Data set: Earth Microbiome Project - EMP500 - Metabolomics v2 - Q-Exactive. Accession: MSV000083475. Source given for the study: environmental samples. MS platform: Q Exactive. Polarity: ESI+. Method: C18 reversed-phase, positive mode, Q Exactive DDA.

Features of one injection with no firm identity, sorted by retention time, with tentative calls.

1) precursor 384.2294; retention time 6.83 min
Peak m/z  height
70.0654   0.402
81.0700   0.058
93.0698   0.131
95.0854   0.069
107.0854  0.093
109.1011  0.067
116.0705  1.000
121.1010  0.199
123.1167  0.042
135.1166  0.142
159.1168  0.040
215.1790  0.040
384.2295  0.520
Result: By mass alone: 135.1166 C10H15+, 121.1010 C9H13+, 116.0705 C5H10NO2+, 109.1011 C8H13+, 107.0854 C8H11+, 95.0854 C7H11+, 93.0698 C7H9+, 81.0700 C6H9+, 70.0654 C4H8N+. Often a marker: 70.0654 (proline immonium); isomers are possible. Ranked ion formulas (unconfirmed): C20H35NO4P+ 0.31. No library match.

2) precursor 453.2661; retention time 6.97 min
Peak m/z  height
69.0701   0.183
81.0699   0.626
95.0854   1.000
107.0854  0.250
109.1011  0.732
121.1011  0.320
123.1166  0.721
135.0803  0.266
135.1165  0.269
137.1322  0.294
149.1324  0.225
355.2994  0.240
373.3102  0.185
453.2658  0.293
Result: Tentative composition C25H41O5S+.
Annotated peaks: m/z 69.0701 C5H9+; m/z 81.0699 C6H9+; m/z 95.0854 C7H11+; m/z 107.0854 C8H11+; m/z 109.1011 C8H13+; m/z 121.1011 C9H13+; m/z 123.1166 C9H15+; m/z 135.0803 C9H11O+; m/z 135.1165 C10H15+; m/z 137.1322 C10H17+; m/z 149.1324 C11H17+; m/z 355.2994 C25H39O+ (H2O4S lost); m/z 373.3102 C25H41O2+ (SO3 lost); m/z 453.2658 C25H41O5S+ (precursor)
Chance of each structure for C25H40O5S [M+H]+: halisulfate-7, CC1CCC2C(=CCCC2(C)C)C1(C)CCC(CCCc1ccoc1)COS(=O)(=O)O (10%); CC(=CCCC(CCCc1ccoc1)COS(=O)(=O)O)CCC1(C)C(C)=CCCC1C (5%); CC1=CCC2C(C)(C)CCCC2(C)C1CC(OS(=O)(=O)O)C(C)CCCc1ccoc1 (4%); C=C1CCCC2C1(C)CCC(C)C2(C)CCC(CCCc1ccoc1)COS(=O)(=O)O (3%); something else (78%)

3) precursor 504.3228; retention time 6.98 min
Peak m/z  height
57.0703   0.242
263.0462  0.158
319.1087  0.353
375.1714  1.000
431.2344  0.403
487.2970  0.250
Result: [M+NH4]+ of C29H43O4P; best candidate, uncertain: CC(C)(C)c1cc2c(c(C(C)(C)C)c1)OP(=O)(O)Oc1c(cc(C(C)(C)C)cc1C(C)(C)C)C2.
Annotated peaks: m/z 57.0703 C4H9+; m/z 263.0462 C13H12O4P+; m/z 319.1087 C17H20O4P+; m/z 375.1714 C21H28O4P+; m/z 431.2344 C25H36O4P+ (C4H11N lost); m/z 487.2970 C29H44O4P+ (NH3 lost)
Chance of each structure for C29H43O4P [M+NH4]+: CC(C)(C)c1cc2c(c(C(C)(C)C)c1)OP(=O)(O)Oc1c(cc(C(C)(C)C)cc1C(C)(C)C)C2 (63%); something else (37%)

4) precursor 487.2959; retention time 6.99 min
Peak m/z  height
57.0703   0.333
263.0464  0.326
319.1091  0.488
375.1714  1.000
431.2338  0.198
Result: [M+H]+ of C29H43O4P; best candidate, uncertain: CC(C)(C)c1cc2c(c(C(C)(C)C)c1)OP(=O)(O)Oc1c(cc(C(C)(C)C)cc1C(C)(C)C)C2. Class: Organic phosphoric acids and derivatives.
Annotated peaks: m/z 57.0703 C4H9+; m/z 263.0464 C13H12O4P+; m/z 319.1091 C17H20O4P+; m/z 375.1714 C21H28O4P+; m/z 431.2338 C25H36O4P+ (C4H8 lost)
Chance of each structure for C29H43O4P [M+H]+: CC(C)(C)c1cc2c(c(C(C)(C)C)c1)OP(=O)(O)Oc1c(cc(C(C)(C)C)cc1C(C)(C)C)C2 (54%); CC(C)(C)c1ccc2c(C(C)(C)C)c1Cc1c(C(C)(C)C)ccc(c1C(C)(C)C)OP(=O)(O)O2 (4%); COP1(=O)Oc2c(cc(C(C)(C)C)cc2C(C)(C)C)-c2cc(C(C)(C)C)cc(C(C)(C)C)c2O1 (4%); CC(C)(C)c1cc2c(c(C(C)(C)C)c1)Cc1c(cc(C(C)(C)C)cc1C(C)(C)C)OP(=O)(O)O2 (4%); something else (34%)

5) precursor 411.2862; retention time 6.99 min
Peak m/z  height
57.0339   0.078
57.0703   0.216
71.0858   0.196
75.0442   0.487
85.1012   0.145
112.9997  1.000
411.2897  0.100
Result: [M+H]+ of C20H43O6P; a weak lead is mlpa(O-16:0), CCCCCCCCCCCCCCCCOCC(O)COP(=O)(O)OC or something close to it. Class: Glycerophospholipids.
Annotated peaks: m/z 57.0339 C3H5O+; m/z 57.0703 C4H9+; m/z 71.0858 C5H11+; m/z 75.0442 C3H7O2+; m/z 85.1012 C6H13+; m/z 112.9997 CH6O4P+; m/z 411.2897 C20H44O6P+ (precursor)
Chance of each structure for C20H43O6P [M+H]+: mlpa(O-16:0), CCCCCCCCCCCCCCCCOCC(O)COP(=O)(O)OC (64%); something else (36%)

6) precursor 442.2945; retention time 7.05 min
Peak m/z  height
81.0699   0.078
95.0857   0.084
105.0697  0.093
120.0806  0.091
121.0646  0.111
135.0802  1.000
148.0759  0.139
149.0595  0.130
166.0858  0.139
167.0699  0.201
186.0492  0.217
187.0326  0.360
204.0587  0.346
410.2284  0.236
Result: Tentative composition C27H40NO4+.
Annotated peaks: m/z 81.0699 C6H9+; m/z 95.0857 C7H11+; m/z 105.0697 C8H9+; m/z 120.0806 C8H10N+; m/z 121.0646 C8H9O+; m/z 135.0802 C9H11O+; m/z 148.0759 C9H10NO+; m/z 149.0595 C9H9O2+; m/z 166.0858 C9H12NO2+; m/z 167.0699 C9H11O3+

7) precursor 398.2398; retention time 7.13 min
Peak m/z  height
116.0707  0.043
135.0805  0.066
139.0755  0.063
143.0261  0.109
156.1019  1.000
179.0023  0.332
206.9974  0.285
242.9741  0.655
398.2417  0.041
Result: By mass alone: 156.1019 C8H14NO2+, 139.0755 C8H11O2+, 135.0805 C9H11O+. No formula scored well. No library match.

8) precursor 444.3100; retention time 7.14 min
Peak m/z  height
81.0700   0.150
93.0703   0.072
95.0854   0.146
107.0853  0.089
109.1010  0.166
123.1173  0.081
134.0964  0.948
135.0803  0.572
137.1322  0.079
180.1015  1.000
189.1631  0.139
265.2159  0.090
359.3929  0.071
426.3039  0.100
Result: Ion C27H42NO4+, likely [M+H]+ of C27H41NO4; structure open.
Annotated peaks: m/z 81.0700 C6H9+; m/z 93.0703 C7H9+; m/z 95.0854 C7H11+; m/z 107.0853 C8H11+; m/z 109.1010 C8H13+; m/z 123.1173 C9H15+; m/z 134.0964 C9H12N+; m/z 135.0803 C9H11O+; m/z 137.1322 C10H17+; m/z 180.1015 C10H14NO2+; m/z 189.1631 C14H21+; m/z 265.2159 C17H29O2+

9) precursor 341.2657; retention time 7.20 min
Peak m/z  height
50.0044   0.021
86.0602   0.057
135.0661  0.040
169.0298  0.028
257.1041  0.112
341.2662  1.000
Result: The ion is C18H38NaO4+. This ion alone may not settle the call.

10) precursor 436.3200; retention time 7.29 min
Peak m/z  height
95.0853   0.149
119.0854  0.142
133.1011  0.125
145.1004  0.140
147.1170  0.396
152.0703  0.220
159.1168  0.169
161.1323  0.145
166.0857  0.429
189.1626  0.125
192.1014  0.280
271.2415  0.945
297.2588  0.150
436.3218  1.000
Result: Ranked ion formulas (unconfirmed): C29H42NO2+ 0.69. Under C29H42NO2+: assigned ions: 271.2415 C20H31+, 192.1014 C11H14NO2+, 166.0857 C9H12NO2+, 161.1323 C12H17+, 159.1168 C12H15+, 152.0703 C8H10NO2+, 147.1170 C11H15+, 145.1004 C11H13+, 133.1011 C10H13+, 119.0854 C9H11+, 95.0853 C7H11+. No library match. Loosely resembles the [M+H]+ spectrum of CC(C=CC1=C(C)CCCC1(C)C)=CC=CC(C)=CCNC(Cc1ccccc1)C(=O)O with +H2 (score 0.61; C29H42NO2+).

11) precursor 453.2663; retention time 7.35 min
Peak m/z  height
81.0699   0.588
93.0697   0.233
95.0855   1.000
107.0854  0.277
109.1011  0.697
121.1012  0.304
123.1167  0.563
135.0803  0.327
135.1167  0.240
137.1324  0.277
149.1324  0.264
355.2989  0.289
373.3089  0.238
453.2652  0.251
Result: Tentative composition C25H41O5S+.
Annotated peaks: m/z 81.0699 C6H9+; m/z 93.0697 C7H9+; m/z 95.0855 C7H11+; m/z 107.0854 C8H11+; m/z 109.1011 C8H13+; m/z 121.1012 C9H13+; m/z 123.1167 C9H15+; m/z 135.0803 C9H11O+; m/z 135.1167 C10H15+; m/z 137.1324 C10H17+; m/z 149.1324 C11H17+; m/z 355.2989 C25H39O+ (H2O4S lost); m/z 373.3089 C25H41O2+ (SO3 lost); m/z 453.2652 C25H41O5S+ (precursor)
Chance of each structure for C25H40O5S [M+H]+: halisulfate-7, CC1CCC2C(=CCCC2(C)C)C1(C)CCC(CCCc1ccoc1)COS(=O)(=O)O (10%); CC(=CCCC(CCCc1ccoc1)COS(=O)(=O)O)CCC1(C)C(C)=CCCC1C (5%); CC1=CCC2C(C)(C)CCCC2(C)C1CC(OS(=O)(=O)O)C(C)CCCc1ccoc1 (4%); C=C1CCCC2C1(C)CCC(C)C2(C)CCC(CCCc1ccoc1)COS(=O)(=O)O (3%); something else (78%)

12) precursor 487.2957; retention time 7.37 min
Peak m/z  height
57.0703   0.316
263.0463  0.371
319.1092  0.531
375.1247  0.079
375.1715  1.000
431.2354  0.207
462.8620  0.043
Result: [M+H]+ of C29H43O4P; best candidate, uncertain: CC(C)(C)c1cc2c(c(C(C)(C)C)c1)OP(=O)(O)Oc1c(cc(C(C)(C)C)cc1C(C)(C)C)C2. Class: Organic phosphoric acids and derivatives.
Annotated peaks: m/z 57.0703 C4H9+; m/z 263.0463 C13H12O4P+; m/z 319.1092 C17H20O4P+; m/z 375.1715 C21H28O4P+; m/z 431.2354 C25H36O4P+ (C4H8 lost)
Chance of each structure for C29H43O4P [M+H]+: CC(C)(C)c1cc2c(c(C(C)(C)C)c1)OP(=O)(O)Oc1c(cc(C(C)(C)C)cc1C(C)(C)C)C2 (53%); CC(C)(C)c1ccc2c(C(C)(C)C)c1Cc1c(C(C)(C)C)ccc(c1C(C)(C)C)OP(=O)(O)O2 (4%); COP1(=O)Oc2c(cc(C(C)(C)C)cc2C(C)(C)C)-c2cc(C(C)(C)C)cc(C(C)(C)C)c2O1 (4%); CC(C)(C)c1cc2c(c(C(C)(C)C)c1)Cc1c(cc(C(C)(C)C)cc1C(C)(C)C)OP(=O)(O)O2 (4%); something else (35%)

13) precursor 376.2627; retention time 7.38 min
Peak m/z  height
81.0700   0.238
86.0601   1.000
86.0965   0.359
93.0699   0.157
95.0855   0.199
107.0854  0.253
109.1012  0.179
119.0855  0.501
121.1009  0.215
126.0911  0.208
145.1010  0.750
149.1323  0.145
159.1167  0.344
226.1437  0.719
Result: By mass alone: 159.1167 C12H15+, 149.1323 C11H17+, 145.1010 C11H13+, 126.0911 C7H12NO+, 121.1009 C9H13+, 119.0855 C9H11+, 109.1012 C8H13+, 107.0854 C8H11+, 95.0855 C7H11+, 93.0699 C7H9+, 86.0965 C5H12N+, 86.0601 C4H8NO+, 81.0700 C6H9+. Often a marker: 86.0965 (leucine or isoleucine immonium); isomers are possible. No formula scored well. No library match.

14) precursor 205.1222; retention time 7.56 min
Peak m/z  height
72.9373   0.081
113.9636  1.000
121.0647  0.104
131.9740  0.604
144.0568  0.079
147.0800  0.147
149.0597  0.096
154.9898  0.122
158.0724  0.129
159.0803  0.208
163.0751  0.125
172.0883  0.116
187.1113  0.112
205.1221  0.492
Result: The ion is C13H17O2+. Much of the strong signal is not assigned to this ion.

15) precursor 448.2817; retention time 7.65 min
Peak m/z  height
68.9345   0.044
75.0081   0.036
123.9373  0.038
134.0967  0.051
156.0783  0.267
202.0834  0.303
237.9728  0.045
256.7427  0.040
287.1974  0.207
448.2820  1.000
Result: Ion C27H39NNaO3+, likely [M+Na]+ of C27H39NO3; structure open.
Annotated peaks: m/z 75.0081 C2H3O3+; m/z 134.0967 C9H12N+; m/z 156.0783 C9H11NNa+; m/z 202.0834 C10H13NNaO2+; m/z 287.1974 C17H28NaO2+; m/z 448.2820 C27H39NNaO3+ (precursor)
Chance of each structure for C27H39NO3 [M+Na]+: Spongidepsin, C#CCCCC1CC(C)CCC(C)CC(C)C(=O)N(C)C(Cc2ccccc2)C(=O)O1 (26%); something else (74%)

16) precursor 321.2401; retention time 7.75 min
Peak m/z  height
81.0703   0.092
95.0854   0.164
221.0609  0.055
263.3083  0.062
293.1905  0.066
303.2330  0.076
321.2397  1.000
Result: [M+Na]+ of C18H34O3; best candidate, uncertain: FA 18:1+1O, CCCCCCCCC1OC1CCCCCCCC(=O)O.

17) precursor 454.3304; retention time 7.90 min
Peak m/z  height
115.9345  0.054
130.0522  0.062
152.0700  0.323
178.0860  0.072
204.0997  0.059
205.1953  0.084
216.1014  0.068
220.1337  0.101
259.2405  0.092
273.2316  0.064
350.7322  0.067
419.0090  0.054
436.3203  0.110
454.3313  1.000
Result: Tentative composition C29H44NO3+.
Annotated peaks: m/z 152.0700 C8H10NO2+; m/z 178.0860 C10H12NO2+; m/z 205.1953 C15H25+; m/z 216.1014 C13H14NO2+; m/z 220.1337 C13H18NO2+; m/z 436.3203 C29H42NO2+ (H2O lost); m/z 454.3313 C29H44NO3+ (precursor)
Chance of each structure for C29H43NO3 [M+H]+: COc1ccc(C(=O)NC(C)C2CCC3C4CCC5CC(C)(O)CCC5C4CCC23C)cc1 (6%); CC=C(C)C=C(C)C(O)C(C)C=C(C)C=C(C)CC(C)=CCc1nc(OC)c(OC)cc1C (in silico) (4%); something else (90%)

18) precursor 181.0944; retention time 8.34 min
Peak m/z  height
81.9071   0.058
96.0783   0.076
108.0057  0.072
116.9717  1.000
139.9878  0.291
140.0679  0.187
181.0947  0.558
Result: Tentative composition C7H14N2NaO2+. Much of the strong signal is not assigned to this ion.

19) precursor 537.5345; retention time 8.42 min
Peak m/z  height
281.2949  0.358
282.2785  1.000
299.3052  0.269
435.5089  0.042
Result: [M+H]+ of C34H68N2O2; probably N-[2-(hexadecanoylamino)ethyl]hexadecanamide, CCCCCCCCCCCCCCCC(=O)NCCNC(=O)CCCCCCCCCCCCCCC or a near isomer. Class: Fatty Acyls.
Annotated peaks: m/z 281.2949 C18H37N2+; m/z 282.2785 C18H36NO+; m/z 299.3052 C18H39N2O+
Chance of each structure for C34H68N2O2 [M+H]+: N-[2-(hexadecanoylamino)ethyl]hexadecanamide, CCCCCCCCCCCCCCCC(=O)NCCNC(=O)CCCCCCCCCCCCCCC (72%); 2-hexyl-N-[2-(2-hexyldecanoylamino)ethyl]decanamide, CCCCCCCCC(CCCCCC)C(=O)NCCNC(=O)C(CCCCCC)CCCCCCCC (4%); something else (24%)

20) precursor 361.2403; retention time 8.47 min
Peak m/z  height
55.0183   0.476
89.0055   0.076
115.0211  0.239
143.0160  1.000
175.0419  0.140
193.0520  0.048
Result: [M+H]+ of C19H36O4S; a weak lead is methyl 3-(3-dodecoxy-3-oxopropyl)sulfanylpropanoate, CCCCCCCCCCCCOC(=O)CCSCCC(=O)OC or something close to it. Class: Carboxylic acids and derivatives.
Annotated peaks: m/z 55.0183 C3H3O+; m/z 89.0055 C3H5OS+; m/z 115.0211 C5H7OS+; m/z 143.0160 C6H7O2S+; m/z 175.0419 C7H11O3S+; m/z 193.0520 C7H13O4S+
Chance of each structure for C19H36O4S [M+H]+: methyl 3-(3-dodecoxy-3-oxopropyl)sulfanylpropanoate, CCCCCCCCCCCCOC(=O)CCSCCC(=O)OC (68%); something else (32%)

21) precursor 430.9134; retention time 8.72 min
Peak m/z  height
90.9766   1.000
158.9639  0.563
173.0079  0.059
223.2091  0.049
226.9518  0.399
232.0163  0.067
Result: Probably not a sample metabolite as such: salt cluster ion, C6H6O12Na7+.

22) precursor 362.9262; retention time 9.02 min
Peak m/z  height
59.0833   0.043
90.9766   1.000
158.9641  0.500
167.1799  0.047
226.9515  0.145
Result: Probably not a sample metabolite as such: salt cluster ion, C5H5O10Na6+.

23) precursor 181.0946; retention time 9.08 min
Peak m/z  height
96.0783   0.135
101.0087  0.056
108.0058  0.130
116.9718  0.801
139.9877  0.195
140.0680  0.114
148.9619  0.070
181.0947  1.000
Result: Tentative composition C7H14N2NaO2+.

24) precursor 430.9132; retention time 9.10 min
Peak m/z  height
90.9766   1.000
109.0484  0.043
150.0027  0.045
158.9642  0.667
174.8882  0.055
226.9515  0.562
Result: Probably not a sample metabolite as such: salt cluster ion, C6H6O12Na7+.

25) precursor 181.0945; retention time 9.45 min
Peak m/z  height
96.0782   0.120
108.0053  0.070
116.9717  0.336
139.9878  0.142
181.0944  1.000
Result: Tentative composition C7H14N2NaO2+.

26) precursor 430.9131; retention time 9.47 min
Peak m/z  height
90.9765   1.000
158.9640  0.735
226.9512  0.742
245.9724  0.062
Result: Probably not a sample metabolite as such: salt cluster ion, C6H6O12Na7+.

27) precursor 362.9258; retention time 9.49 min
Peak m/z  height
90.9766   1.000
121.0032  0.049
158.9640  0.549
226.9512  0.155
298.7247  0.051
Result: Likely inorganic or metal-containing ion.

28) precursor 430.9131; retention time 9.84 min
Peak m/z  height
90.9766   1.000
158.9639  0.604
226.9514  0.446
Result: Probably not a sample metabolite as such: salt cluster ion, C6H6O12Na7+.

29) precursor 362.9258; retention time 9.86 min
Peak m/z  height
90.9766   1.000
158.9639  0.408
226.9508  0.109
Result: Probably not a sample metabolite as such: salt cluster ion, C5H5O10Na6+.
